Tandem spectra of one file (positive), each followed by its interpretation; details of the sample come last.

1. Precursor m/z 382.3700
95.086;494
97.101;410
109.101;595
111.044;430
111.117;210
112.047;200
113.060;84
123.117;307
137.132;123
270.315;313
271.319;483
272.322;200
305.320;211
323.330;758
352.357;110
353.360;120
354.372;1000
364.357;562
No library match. No formula scored well. By mass alone: 137.132 C10H17+, 123.117 C9H15+, 111.117 C8H15+, 109.101 C8H13+, 97.101 C7H13+, 95.086 C7H11+. Eluted at 2498 s.

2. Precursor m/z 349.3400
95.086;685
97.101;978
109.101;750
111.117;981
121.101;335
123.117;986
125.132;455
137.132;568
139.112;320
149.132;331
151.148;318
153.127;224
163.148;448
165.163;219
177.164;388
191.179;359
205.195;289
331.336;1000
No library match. No formula scored well. By mass alone: 137.132 C10H17+, 125.132 C9H17+, 123.117 C9H15+, 121.101 C9H13+, 111.117 C8H15+, 109.101 C8H13+, 97.101 C7H13+, 95.086 C7H11+. Eluted at 2501 s.

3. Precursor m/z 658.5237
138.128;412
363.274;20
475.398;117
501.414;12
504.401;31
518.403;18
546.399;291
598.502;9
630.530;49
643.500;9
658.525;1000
Likely inorganic or metal-containing ion. This scan alone may not settle the call. (p = 0.78). Eluted at 2509 s.

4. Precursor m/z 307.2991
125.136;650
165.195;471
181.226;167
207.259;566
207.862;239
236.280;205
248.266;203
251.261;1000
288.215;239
The ion is C21H39O+. This scan alone may not settle the call. Much of the strong signal is not assigned to this ion. Eluted at 2513 s.

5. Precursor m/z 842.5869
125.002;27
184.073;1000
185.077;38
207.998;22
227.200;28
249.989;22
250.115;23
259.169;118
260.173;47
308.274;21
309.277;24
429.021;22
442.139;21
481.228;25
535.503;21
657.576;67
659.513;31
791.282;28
Likely formula C46H84NO10P ([M+H]+, ion C46H85NO10P+). Class: Glycerophospholipids. (p = 0.88). Eluted at 2513 s.

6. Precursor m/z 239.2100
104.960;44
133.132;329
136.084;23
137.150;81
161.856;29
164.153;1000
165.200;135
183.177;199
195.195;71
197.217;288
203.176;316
The ion is C14H27N2O+. This scan alone may not settle the call. Much of the strong signal is not assigned to this ion. Eluted at 2525 s.

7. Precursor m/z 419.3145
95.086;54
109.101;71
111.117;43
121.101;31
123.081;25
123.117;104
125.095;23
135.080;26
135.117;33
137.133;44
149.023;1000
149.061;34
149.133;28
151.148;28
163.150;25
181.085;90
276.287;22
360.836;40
Likely formula C26H42O4 ([M+H]+, ion C26H43O4+). This scan alone may not settle the call. (p = 0.78). Eluted at 2529 s.

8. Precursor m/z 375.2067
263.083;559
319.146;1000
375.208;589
Assigned ions: 319.146 C18H24O3P+, 263.083 C14H16O3P+. Tentative composition C22H32O3P+. Class: Benzene and substituted derivatives. (p = 0.64). Eluted at 2532 s.
Candidates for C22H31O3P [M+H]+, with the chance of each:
  bis(2-tert-butyl-4-methylphenyl) hydrogen phosphite, Cc1ccc(OP(O)Oc2ccc(C)cc2C(C)(C)C)c(C(C)(C)C)c1, p=0.07
  bis(4-tert-butyl-2-methylphenyl) hydrogen phosphite, Cc1cc(C(C)(C)C)ccc1OP(O)Oc1ccc(C(C)(C)C)cc1C, p=0.05
  other, p=0.88

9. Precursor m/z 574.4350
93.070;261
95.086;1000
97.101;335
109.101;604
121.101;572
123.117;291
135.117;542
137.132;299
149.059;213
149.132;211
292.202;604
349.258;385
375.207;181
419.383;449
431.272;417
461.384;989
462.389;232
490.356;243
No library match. No formula scored well. By mass alone: 137.132 C10H17+, 135.117 C10H15+, 123.117 C9H15+, 121.101 C9H13+, 109.101 C8H13+, 97.101 C7H13+, 95.086 C7H11+, 93.070 C7H9+. Eluted at 2532 s.

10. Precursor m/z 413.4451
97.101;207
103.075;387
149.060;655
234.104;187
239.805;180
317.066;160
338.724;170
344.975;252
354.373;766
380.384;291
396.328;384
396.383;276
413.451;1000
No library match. No formula scored well. Losses from the precursor: C3H9N to 354.373. By mass alone: 97.101 C7H13+. Eluted at 2538 s.

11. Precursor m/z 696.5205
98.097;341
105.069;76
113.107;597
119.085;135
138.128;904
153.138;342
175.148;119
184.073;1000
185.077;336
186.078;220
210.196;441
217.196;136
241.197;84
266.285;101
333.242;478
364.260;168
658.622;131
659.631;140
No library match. No formula scored well. By mass alone: 153.138 C9H17N2+, 138.128 C9H16N+, 119.085 C9H11+, 113.107 C6H13N2+, 105.069 C8H9+, 98.097 C6H12N+. Eluted at 2538 s.

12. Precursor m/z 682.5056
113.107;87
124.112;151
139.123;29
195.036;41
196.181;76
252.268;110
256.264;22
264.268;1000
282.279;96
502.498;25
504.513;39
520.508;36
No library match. No formula scored well. By mass alone: 124.112 C8H14N+, 113.107 C6H13N2+. Eluted at 2542 s.

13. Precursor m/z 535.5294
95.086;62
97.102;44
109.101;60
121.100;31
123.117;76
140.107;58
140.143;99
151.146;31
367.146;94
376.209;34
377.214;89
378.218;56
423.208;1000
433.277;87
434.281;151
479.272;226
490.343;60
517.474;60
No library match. No formula scored well. By mass alone: 140.143 C9H18N+, 123.117 C9H15+, 109.101 C8H13+, 95.086 C7H11+. Eluted at 2542 s.

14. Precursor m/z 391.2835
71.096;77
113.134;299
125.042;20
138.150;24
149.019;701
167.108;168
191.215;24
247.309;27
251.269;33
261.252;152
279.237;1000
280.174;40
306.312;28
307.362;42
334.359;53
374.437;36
Tentative composition C24H39O4+. Much of the strong signal is not assigned to this ion. Eluted at 2544 s.

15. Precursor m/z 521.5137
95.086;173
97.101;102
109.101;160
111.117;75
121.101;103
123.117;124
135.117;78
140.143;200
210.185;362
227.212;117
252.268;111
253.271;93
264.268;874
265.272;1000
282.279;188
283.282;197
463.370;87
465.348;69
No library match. No formula scored well. By mass alone: 140.143 C9H18N+, 135.117 C10H15+, 123.117 C9H15+, 121.101 C9H13+, 111.117 C8H15+, 109.101 C8H13+, 97.101 C7H13+, 95.086 C7H11+. Eluted at 2544 s.

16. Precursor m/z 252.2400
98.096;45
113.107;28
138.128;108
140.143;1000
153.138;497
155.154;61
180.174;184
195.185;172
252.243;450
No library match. No formula scored well. Eluted at 2546 s.

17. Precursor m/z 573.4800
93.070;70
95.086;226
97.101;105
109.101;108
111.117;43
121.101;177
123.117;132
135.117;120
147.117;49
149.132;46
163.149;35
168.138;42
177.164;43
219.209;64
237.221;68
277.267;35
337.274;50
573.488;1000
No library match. Ranked ion formulas (unconfirmed): C32H65N2O6+, score 0.13. By mass alone: 147.117 C11H15+, 135.117 C10H15+, 123.117 C9H15+, 121.101 C9H13+, 109.101 C8H13+, 97.101 C7H13+, 95.086 C7H11+, 93.070 C7H9+. Eluted at 2548 s.

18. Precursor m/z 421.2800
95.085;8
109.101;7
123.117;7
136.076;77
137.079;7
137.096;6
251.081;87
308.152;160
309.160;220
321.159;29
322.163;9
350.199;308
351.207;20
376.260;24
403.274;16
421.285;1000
Fragment formulas: 403.274 C27H35N2O+, 351.207 C22H27N2O2+, 321.159 C20H21N2O2+, 309.160 C19H21N2O2+, 251.081 C15H11N2O2+, 136.076 C8H10NO+. Likely formula C27H36N2O2 ([M+H]+, ion C27H37N2O2+). Class: Anthracenes. (p = 0.81). Eluted at 2551 s.
Candidates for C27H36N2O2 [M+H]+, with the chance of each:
  CCCCCCCCNc1ccc(NCCCCC)c2c1C(=O)c1ccccc1C2=O (in silico), p=0.16
  CCCCC(CC)CNc1ccc(NCCC(C)C)c2c1C(=O)c1ccccc1C2=O, p=0.12
  other, p=0.72

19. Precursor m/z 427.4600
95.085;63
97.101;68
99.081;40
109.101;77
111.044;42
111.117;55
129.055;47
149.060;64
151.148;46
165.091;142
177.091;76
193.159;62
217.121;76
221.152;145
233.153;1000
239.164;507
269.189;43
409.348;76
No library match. No formula scored well. By mass alone: 111.117 C8H15+, 109.101 C8H13+, 97.101 C7H13+, 95.085 C7H11+. Eluted at 2552 s.

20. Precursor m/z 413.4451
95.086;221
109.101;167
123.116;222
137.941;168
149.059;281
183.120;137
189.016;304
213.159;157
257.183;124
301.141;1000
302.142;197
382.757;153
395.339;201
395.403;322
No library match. No formula scored well. By mass alone: 123.116 C9H15+, 109.101 C8H13+, 95.086 C7H11+. Eluted at 2559 s.

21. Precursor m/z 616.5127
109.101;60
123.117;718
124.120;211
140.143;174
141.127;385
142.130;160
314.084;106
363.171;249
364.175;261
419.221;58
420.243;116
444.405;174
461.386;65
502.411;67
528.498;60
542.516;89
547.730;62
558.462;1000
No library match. No formula scored well. By mass alone: 140.143 C9H18N+, 123.117 C9H15+, 109.101 C8H13+. Eluted at 2565 s.

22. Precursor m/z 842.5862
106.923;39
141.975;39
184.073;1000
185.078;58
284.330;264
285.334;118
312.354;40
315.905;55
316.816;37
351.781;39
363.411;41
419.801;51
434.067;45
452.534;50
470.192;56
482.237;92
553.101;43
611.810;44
Tentative composition C46H85NO10P+. (p = 0.79). Eluted at 2571 s.

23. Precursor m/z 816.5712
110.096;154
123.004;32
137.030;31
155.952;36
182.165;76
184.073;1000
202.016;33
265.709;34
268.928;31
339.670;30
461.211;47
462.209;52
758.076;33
Probably PC 36:3;O2, C44H82NO10P, as [M+H]+. This scan alone may not settle the call. (p = 0.72). Eluted at 2571 s.

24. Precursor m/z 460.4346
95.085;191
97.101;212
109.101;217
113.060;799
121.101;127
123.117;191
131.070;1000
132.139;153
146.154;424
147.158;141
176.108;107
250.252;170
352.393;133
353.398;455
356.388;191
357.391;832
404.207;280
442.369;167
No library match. No formula scored well. By mass alone: 146.154 C8H20NO+, 132.139 C7H18NO+, 123.117 C9H15+, 121.101 C9H13+, 109.101 C8H13+, 97.101 C7H13+, 95.085 C7H11+. Eluted at 2572 s.

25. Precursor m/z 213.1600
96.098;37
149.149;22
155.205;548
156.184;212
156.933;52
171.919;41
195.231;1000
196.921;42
The ion is C11H21N2O2+. This scan alone may not settle the call. Much of the strong signal is not assigned to this ion. Eluted at 2581 s.

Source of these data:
Source: Homo sapiens
Acquired on: LTQ Orbitrap Velos
Preparation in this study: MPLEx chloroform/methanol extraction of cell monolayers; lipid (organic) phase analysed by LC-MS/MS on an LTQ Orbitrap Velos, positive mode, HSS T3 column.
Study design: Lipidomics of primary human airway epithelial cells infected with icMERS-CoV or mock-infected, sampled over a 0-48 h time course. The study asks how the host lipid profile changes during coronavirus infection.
This injection: method: lipidomics LC-MS/MS positive mode, HSS T3 column, LTQ Orbitrap Velos; treatment: mock infection; material: primary human airway epithelial cells; time: 12 h
Data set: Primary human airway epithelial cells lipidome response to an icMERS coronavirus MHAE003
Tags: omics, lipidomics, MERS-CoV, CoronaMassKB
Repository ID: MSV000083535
